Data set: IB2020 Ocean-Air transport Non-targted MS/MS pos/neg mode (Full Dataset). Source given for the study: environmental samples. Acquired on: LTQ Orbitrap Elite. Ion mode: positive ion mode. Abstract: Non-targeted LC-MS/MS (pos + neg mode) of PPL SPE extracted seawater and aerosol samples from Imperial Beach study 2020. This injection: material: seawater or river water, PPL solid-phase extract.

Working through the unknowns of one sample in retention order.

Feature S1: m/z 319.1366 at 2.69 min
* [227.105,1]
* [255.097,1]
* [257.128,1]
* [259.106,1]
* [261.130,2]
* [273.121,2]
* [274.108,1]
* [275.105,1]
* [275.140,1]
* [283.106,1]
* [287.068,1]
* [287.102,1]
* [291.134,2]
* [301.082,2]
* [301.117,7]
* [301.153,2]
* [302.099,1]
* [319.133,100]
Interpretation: Probably not a sample metabolite as such: calcium adduct ion, CaC12H27N2O3S+. Estimated probability 0.67.

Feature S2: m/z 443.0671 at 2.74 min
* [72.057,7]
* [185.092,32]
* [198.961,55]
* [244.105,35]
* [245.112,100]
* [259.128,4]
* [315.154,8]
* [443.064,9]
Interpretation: Tentative formulas, best first: C18H20ClN2O7S+ (88% of fragment height).

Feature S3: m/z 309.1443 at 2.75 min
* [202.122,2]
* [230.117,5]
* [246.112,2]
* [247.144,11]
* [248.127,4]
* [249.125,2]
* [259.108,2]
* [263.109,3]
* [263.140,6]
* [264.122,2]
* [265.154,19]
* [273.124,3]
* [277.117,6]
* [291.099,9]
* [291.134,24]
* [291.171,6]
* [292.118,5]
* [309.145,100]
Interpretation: Mass differences fit CH4O to 277.117, CO2 to 265.154, CH3NO to 264.122.

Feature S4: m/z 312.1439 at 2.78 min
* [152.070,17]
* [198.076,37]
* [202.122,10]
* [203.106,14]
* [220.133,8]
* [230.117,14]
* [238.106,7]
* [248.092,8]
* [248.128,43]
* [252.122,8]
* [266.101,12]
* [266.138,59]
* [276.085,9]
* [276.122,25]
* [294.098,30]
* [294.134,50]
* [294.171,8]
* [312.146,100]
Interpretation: Mass differences fit 2 H2O to 276.122, CH2O2 to 266.138, C2H6O to 266.101, CH2O2 + H2O to 248.128. Low-mass fragments fit 152.070 C8H10NO2+.

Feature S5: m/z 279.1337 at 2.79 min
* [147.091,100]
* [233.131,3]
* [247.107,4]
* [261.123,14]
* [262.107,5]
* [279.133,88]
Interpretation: Likely alpha-ribazole, Cc1cc2ncn(C3OC(CO)C(O)C3O)c2cc1C (C14H18N2O4, [M+H]+). Estimated probability 0.81.
Candidates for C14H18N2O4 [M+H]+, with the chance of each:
- 81% alpha-ribazole, Cc1cc2ncn(C3OC(CO)C(O)C3O)c2cc1C
- 19% none of these
Peaks:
- 279.133 = C14H19N2O4+ (precursor)
- 262.107 = C14H16NO4+ loss of NH3
- 261.123 = C14H17N2O3+ loss of H2O
- 147.091 = C9H11N2+ (*n1cnc2cc(C)c(C)cc21)

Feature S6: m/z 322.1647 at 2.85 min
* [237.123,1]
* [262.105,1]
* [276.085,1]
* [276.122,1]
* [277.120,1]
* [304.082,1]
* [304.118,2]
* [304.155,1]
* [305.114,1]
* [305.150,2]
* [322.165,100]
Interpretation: Ion formula probably C17H24NO5+. This ion alone may not settle the call.

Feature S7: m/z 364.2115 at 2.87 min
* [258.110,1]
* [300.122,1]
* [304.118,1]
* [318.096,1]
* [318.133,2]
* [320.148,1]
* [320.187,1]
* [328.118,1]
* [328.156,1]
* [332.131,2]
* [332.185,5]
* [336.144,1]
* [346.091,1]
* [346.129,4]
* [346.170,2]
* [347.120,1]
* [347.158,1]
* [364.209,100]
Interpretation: Ion formula probably C20H30NO5+. A better scan would help confirm this.

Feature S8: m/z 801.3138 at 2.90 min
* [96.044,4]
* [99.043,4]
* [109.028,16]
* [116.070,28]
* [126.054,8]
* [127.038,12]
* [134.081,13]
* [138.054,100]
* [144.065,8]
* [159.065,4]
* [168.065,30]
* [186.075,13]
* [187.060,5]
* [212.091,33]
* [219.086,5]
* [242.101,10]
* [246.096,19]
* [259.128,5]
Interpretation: Ion formula probably C32H53N2O21+. Estimated probability 0.65.
Peaks:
- 259.128 = C11H19N2O5+
- 246.096 = C10H16NO6+
- 242.101 = C11H16NO5+
- 219.086 = C9H15O6+
- 212.091 = C10H14NO4+
- 187.060 = C8H11O5+
- 186.075 = C8H12NO4+
- 168.065 = C8H10NO3+
- 159.065 = C7H11O4+
- 144.065 = C6H10NO3+
- 138.054 = C7H8NO2+
- 134.081 = C5H12NO3+
- 127.038 = C6H7O3+
- 126.054 = C6H8NO2+
- 116.070 = C5H10NO2+
- 109.028 = C6H5O2+

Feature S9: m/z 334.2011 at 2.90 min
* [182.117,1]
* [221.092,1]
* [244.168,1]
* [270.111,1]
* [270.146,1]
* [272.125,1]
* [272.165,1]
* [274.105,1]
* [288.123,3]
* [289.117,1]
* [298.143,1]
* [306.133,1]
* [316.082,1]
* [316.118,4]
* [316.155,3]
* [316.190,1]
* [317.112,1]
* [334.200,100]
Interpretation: Ion formula probably C19H28NO4+.

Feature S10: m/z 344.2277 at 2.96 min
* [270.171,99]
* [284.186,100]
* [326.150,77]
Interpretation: Composition C14H34NO8+; not identified further. A better scan would help confirm this.

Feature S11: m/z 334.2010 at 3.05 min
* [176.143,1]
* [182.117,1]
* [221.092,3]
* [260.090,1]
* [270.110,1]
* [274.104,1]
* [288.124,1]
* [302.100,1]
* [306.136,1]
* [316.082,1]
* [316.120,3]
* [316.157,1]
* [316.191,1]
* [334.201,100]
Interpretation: Ion formula probably C19H28NO4+.

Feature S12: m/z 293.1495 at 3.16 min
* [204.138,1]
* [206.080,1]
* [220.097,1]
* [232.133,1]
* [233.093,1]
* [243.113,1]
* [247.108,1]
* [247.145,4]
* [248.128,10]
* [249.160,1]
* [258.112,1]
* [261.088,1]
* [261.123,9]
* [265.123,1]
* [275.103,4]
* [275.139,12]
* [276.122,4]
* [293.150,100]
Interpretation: Mass differences fit NH3 to 276.122, CH4O to 261.123, H2O + NH3 to 258.112, CH3NO to 248.128.

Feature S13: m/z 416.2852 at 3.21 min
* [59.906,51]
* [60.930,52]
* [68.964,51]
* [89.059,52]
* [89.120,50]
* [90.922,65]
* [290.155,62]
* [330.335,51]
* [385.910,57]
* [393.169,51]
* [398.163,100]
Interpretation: Ion formula probably C18H42NO9+. A better scan would help confirm this.

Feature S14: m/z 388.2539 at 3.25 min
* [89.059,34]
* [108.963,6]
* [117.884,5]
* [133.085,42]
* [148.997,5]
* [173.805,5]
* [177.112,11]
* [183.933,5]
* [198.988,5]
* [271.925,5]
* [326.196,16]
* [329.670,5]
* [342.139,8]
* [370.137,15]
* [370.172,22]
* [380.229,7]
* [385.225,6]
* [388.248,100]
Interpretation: Composition C16H38NO9+; not identified further. A better scan would help confirm this.

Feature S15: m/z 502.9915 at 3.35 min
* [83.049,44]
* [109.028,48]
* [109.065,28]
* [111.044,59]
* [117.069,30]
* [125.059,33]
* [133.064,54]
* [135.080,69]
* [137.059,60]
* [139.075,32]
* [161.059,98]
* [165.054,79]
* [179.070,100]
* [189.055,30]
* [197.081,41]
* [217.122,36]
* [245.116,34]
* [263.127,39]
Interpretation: Low-mass fragments fit 139.075 C8H11O2+, 137.059 C8H9O2+, 135.080 C9H11O+, 125.059 C7H9O2+, 117.069 C9H9+, 111.044 C6H7O2+, 109.065 C7H9O+, 109.028 C6H5O2+, 83.049 C5H7O+.

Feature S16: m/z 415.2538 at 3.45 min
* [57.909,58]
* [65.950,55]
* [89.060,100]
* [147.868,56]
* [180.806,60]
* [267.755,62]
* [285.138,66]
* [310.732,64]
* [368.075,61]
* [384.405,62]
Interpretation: Composition C18H39O10+; not identified further. A better scan would help confirm this.

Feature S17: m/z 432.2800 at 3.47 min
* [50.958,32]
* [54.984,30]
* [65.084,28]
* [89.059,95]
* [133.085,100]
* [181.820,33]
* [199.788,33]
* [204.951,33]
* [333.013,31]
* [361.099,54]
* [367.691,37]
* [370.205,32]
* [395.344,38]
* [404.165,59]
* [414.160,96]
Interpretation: Composition C18H42NO10+; not identified further. A better scan would help confirm this.

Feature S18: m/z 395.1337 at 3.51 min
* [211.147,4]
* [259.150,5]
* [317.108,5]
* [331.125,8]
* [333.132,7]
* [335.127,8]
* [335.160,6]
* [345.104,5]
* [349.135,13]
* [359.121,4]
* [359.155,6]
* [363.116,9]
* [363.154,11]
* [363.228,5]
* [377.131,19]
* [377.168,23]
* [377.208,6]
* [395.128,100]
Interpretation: Ion formula probably C19H23O9+. A better scan would help confirm this.

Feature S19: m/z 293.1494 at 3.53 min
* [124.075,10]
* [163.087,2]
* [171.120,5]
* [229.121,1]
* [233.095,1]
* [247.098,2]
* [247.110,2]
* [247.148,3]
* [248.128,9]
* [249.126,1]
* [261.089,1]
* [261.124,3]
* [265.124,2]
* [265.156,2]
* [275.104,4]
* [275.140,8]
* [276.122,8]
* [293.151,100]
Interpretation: Mass differences fit NH3 to 276.122, CH3NO to 248.128. Low-mass fragments fit 124.075 C7H10NO+.

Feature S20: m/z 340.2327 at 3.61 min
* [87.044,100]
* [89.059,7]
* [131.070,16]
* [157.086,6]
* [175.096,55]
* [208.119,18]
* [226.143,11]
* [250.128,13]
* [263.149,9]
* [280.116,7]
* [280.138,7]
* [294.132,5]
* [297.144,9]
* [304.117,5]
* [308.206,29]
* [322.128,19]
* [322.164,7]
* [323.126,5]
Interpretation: Ion formula probably C15H34NO7+. A better scan would help confirm this. Estimated probability 0.75.
Peaks:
- 308.206 = C14H30NO6+ loss of CH4O
- 263.149 = C12H23O6+ loss of C3H11NO
- 226.143 = C12H20NO3+ loss of C3H14O4
- 175.096 = C8H15O4+ loss of C7H19NO3
- 157.086 = C8H13O3+ loss of C7H21NO4
- 131.070 = C6H11O3+
- 89.059 = C4H9O2+
- 87.044 = C4H7O2+

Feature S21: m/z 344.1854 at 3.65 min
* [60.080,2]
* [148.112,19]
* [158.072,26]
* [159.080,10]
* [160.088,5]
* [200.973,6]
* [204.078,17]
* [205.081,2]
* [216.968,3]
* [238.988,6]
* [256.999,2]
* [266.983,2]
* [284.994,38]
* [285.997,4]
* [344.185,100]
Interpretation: Low-mass fragments fit 148.112 C10H14N+, 60.080 C3H10N+.

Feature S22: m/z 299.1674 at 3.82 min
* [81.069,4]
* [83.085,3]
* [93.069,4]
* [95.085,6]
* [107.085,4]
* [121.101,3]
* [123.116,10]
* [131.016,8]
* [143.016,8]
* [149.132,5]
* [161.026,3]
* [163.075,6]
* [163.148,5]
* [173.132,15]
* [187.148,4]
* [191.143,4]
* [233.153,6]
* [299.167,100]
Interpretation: Ion formula probably C16H27O3S+. Estimated probability 0.75.
Peaks:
- 299.167 = C16H27O3S+ (precursor)
- 233.153 = C15H21O2+ loss of CH6OS
- 191.143 = C13H19O+ loss of C3H8O2S
- 187.148 = C14H19+ loss of C2H8O3S
- 173.132 = C13H17+ loss of C3H10O3S
- 163.148 = C12H19+ loss of C4H8O3S
- 163.075 = C10H11O2+ loss of C6H16OS
- 161.026 = C6H9O3S+ loss of C10H18
- 149.132 = C11H17+ loss of C5H10O3S
- 143.016 = C6H7O2S+ loss of C10H20O
- 131.016 = C5H7O2S+ loss of C11H20O
- 123.116 = C9H15+ loss of C7H12O3S
- 121.101 = C9H13+ loss of C7H14O3S
- 107.085 = C8H11+ loss of C8H16O3S
- 95.085 = C7H11+
- 93.069 = C7H9+
- 83.085 = C6H11+
- 81.069 = C6H9+

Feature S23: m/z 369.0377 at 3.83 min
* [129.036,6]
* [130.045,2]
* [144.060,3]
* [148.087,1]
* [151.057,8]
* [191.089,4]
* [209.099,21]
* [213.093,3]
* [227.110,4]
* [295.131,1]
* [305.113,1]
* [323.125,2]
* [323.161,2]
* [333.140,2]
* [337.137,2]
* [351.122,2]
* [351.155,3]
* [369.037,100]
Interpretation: Tentative formulas, best first: C16H18O4PS2+ (51% of fragment height).

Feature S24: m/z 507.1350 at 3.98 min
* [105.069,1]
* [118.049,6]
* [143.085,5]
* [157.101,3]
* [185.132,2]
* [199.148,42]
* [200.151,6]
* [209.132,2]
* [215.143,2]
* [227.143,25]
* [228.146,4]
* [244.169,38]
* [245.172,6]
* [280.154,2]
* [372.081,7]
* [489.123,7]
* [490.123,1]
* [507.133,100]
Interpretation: Mass differences fit H2O to 489.123. Low-mass fragments fit 157.101 C12H13+, 143.085 C11H11+, 118.049 C4H8NO3+.

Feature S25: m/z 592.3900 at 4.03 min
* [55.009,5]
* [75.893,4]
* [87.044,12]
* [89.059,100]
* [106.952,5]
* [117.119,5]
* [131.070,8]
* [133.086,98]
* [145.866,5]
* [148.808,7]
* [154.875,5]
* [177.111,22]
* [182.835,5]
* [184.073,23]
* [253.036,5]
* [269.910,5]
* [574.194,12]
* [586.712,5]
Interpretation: Ion C26H58NO13+, likely [M+NH4]+ of C26H54O13; structure open. Estimated probability 0.78.
Candidates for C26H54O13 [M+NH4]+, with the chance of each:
- 16% CCOCCOCCOCCOCCOCCOCCOCCOCCOCCOCCOCCOCCO
- 9% OCCOCCOCCOCCOCCOCCCCOCCOCCOCCOCCOCCOCCO
- 75% none of these
Peaks:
- 177.111 = C8H17O4+
- 133.086 = C6H13O3+
- 131.070 = C6H11O3+
- 89.059 = C4H9O2+
- 87.044 = C4H7O2+
